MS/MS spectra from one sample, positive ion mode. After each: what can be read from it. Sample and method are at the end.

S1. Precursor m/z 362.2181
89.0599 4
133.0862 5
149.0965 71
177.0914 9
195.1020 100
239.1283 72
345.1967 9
Low-mass fragments fit 149.0965 C10H13O+. No confident formula. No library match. It comes off at 401 s.

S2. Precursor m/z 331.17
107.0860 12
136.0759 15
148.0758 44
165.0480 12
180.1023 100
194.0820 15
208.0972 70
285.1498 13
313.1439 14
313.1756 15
Low-mass fragments fit 136.0759 C8H10NO+, 107.0860 C8H11+. No confident formula. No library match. It comes off at 417 s.

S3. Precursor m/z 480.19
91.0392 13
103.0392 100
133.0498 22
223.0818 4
Low-mass fragments fit 133.0498 C5H9O4+, 103.0392 C4H7O3+, 91.0392 C3H7O3+. No confident formula. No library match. It comes off at 399 s.

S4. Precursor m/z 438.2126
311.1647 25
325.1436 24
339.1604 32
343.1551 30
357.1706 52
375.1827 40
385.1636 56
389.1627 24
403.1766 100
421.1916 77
No confident formula. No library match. It comes off at 375 s.

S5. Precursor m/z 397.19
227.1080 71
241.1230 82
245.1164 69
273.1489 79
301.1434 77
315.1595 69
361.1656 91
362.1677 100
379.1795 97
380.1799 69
Reads as calcium adduct ion (CaC18H30N4O2Na+). It comes off at 371 s.

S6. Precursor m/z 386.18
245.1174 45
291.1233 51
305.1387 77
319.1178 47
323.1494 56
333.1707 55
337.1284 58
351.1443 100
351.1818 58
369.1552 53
No confident formula. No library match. It comes off at 381 s.

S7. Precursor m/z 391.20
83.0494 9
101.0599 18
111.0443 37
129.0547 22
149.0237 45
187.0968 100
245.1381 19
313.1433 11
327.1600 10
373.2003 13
Low-mass fragments fit 129.0547 C6H9O3+, 111.0443 C6H7O2+, 101.0599 C5H9O2+, 83.0494 C5H7O+. No confident formula. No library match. It comes off at 404 s.

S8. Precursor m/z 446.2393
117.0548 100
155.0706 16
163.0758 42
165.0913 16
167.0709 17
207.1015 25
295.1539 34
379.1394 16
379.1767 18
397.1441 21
Low-mass fragments fit 167.0709 C9H11O3+, 155.0706 C8H11O3+, 117.0548 C5H9O3+. No confident formula. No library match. It comes off at 425 s.

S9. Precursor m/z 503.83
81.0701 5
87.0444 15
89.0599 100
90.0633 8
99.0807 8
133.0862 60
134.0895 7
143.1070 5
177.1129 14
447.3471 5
Low-mass fragments fit 133.0862 C6H13O3+, 99.0807 C6H11O+, 89.0599 C4H9O2+, 87.0444 C4H7O2+, 81.0701 C6H9+. No confident formula. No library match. It comes off at 377 s.

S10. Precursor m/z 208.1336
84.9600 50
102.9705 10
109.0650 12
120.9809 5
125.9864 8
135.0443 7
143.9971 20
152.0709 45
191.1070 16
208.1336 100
Low-mass fragments fit 152.0709 C8H10NO2+, 109.0650 C7H9O+. No confident formula. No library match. It comes off at 389 s.

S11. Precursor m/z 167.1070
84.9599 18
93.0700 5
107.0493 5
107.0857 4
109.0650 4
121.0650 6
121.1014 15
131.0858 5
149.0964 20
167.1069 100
Low-mass fragments fit 149.0964 C10H13O+, 121.1014 C9H13+, 121.0650 C8H9O+, 109.0650 C7H9O+, 107.0857 C8H11+, 107.0493 C7H7O+, 93.0700 C7H9+. No confident formula. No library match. It comes off at 384 s.

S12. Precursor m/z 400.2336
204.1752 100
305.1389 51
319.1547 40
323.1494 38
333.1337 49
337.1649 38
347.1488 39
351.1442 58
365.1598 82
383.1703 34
No confident formula. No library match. It comes off at 409 s.

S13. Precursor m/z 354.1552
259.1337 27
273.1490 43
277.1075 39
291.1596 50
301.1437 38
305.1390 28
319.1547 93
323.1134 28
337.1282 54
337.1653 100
No confident formula. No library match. It comes off at 397 s.

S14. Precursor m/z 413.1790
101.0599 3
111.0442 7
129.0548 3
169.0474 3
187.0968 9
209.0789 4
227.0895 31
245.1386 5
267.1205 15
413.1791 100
Low-mass fragments fit 129.0548 C6H9O3+, 111.0442 C6H7O2+, 101.0599 C5H9O2+. No confident formula. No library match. It comes off at 402 s.

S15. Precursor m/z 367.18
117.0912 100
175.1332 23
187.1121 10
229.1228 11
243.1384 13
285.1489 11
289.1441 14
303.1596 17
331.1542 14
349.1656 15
Low-mass fragments fit 117.0912 C6H13O2+. No confident formula. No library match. It comes off at 377 s.

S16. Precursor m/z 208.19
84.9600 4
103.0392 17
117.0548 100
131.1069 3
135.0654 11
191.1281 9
No confident formula. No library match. It comes off at 415 s.

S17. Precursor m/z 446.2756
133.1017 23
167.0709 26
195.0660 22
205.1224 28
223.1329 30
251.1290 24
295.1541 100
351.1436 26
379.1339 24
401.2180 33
Low-mass fragments fit 167.0709 C9H11O3+, 133.1017 C10H13+. No confident formula. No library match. It comes off at 416 s.

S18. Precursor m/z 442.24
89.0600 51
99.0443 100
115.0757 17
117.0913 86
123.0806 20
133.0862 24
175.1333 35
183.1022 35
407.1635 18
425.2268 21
Low-mass fragments fit 133.0862 C6H13O3+, 123.0806 C8H11O+, 117.0913 C6H13O2+, 115.0757 C6H11O2+, 99.0443 C5H7O2+, 89.0600 C4H9O2+. No confident formula. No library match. It comes off at 428 s.

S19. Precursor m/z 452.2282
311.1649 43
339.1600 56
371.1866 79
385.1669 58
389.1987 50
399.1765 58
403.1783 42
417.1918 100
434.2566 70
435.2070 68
No confident formula. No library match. It comes off at 430 s.

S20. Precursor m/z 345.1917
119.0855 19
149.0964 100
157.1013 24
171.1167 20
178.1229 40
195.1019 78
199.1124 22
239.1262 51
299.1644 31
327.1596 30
Low-mass fragments fit 171.1167 C13H15+, 149.0964 C10H13O+, 119.0855 C9H11+. No confident formula. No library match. It comes off at 402 s.

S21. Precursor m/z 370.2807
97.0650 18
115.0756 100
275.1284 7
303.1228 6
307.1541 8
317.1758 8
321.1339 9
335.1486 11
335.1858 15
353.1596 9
Low-mass fragments fit 115.0756 C6H11O2+, 97.0650 C6H9O+. No confident formula. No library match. It comes off at 429 s.

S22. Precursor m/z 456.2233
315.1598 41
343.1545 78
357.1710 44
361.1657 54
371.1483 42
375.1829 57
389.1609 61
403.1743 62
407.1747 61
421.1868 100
No confident formula. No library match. It comes off at 408 s.

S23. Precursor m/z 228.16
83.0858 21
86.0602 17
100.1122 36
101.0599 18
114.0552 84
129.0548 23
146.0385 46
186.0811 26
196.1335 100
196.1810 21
Low-mass fragments fit 129.0548 C6H9O3+, 114.0552 C5H8NO2+, 101.0599 C5H9O2+, 100.1122 C6H14N+, 86.0602 C4H8NO+, 83.0858 C6H11+. No confident formula. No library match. It comes off at 382 s.

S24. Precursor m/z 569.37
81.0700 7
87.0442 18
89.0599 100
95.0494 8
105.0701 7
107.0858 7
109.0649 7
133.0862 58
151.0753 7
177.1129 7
Low-mass fragments fit 133.0862 C6H13O3+, 109.0649 C7H9O+, 107.0858 C8H11+, 105.0701 C8H9+, 95.0494 C6H7O+, 89.0599 C4H9O2+, 87.0442 C4H7O2+, 81.0700 C6H9+. No confident formula. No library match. It comes off at 388 s.

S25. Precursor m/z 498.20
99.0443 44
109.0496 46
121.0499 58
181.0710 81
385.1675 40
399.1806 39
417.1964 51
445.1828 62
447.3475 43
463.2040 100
Low-mass fragments fit 121.0499 C4H9O4+, 109.0496 C3H9O4+, 99.0443 C5H7O2+. No confident formula. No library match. It comes off at 381 s.

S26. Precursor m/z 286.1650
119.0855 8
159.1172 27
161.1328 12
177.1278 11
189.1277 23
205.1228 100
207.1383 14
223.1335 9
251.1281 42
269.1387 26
Low-mass fragments fit 119.0855 C9H11+. No confident formula. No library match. It comes off at 386 s.

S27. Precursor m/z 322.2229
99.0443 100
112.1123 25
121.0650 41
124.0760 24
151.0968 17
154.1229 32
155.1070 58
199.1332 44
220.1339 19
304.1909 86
Low-mass fragments fit 151.0968 C6H15O4+, 121.0650 C8H9O+, 112.1123 C7H14N+, 99.0443 C5H7O2+. No confident formula. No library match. It comes off at 422 s.

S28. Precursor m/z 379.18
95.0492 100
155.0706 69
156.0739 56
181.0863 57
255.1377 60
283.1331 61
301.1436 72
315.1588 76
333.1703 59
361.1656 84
Reads as calcium adduct ion (CaC16H34NO4Cl+). It comes off at 418 s.

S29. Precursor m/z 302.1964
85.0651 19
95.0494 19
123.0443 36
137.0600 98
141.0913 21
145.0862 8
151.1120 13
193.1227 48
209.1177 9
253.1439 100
Low-mass fragments fit 151.1120 C10H15O+, 145.0862 C7H13O3+, 141.0913 C8H13O2+, 95.0494 C6H7O+, 85.0651 C5H9O+. No confident formula. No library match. It comes off at 400 s.

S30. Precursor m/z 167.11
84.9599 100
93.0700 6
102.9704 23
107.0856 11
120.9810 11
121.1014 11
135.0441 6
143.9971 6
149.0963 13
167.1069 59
No confident formula. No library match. It comes off at 393 s.

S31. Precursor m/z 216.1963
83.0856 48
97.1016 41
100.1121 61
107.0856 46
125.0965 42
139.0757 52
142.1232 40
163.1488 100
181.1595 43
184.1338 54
Low-mass fragments fit 142.1232 C8H16NO+, 100.1121 C6H14N+, 97.1016 C7H13+, 83.0856 C6H11+. No confident formula. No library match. It comes off at 407 s.

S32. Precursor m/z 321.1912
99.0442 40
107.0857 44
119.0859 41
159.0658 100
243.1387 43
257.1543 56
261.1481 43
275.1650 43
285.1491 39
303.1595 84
Low-mass fragments fit 159.0658 C7H11O4+, 119.0859 C9H11+, 107.0857 C8H11+, 99.0442 C5H7O2+. No confident formula. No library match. It comes off at 425 s.

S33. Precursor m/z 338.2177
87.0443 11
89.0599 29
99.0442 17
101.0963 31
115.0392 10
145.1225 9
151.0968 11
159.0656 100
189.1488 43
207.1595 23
Low-mass fragments fit 151.0968 C6H15O4+, 145.1225 C8H17O2+, 115.0392 C5H7O3+, 101.0963 C6H13O+, 99.0442 C5H7O2+, 89.0599 C4H9O2+, 87.0443 C4H7O2+. No confident formula. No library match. It comes off at 424 s.

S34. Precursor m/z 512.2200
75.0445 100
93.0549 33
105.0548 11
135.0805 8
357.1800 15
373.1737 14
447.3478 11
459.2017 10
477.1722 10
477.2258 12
Low-mass fragments fit 135.0805 C9H11O+, 105.0548 C4H9O3+, 93.0549 C3H9O3+, 75.0445 C3H7O2+. No confident formula. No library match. It comes off at 383 s.

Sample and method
Source given for the study: environmental samples
Instrument: Q Exactive
Material: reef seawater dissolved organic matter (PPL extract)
Setting: coral reef, Moorea
Extract: solid-phase extraction (PPL)
Project: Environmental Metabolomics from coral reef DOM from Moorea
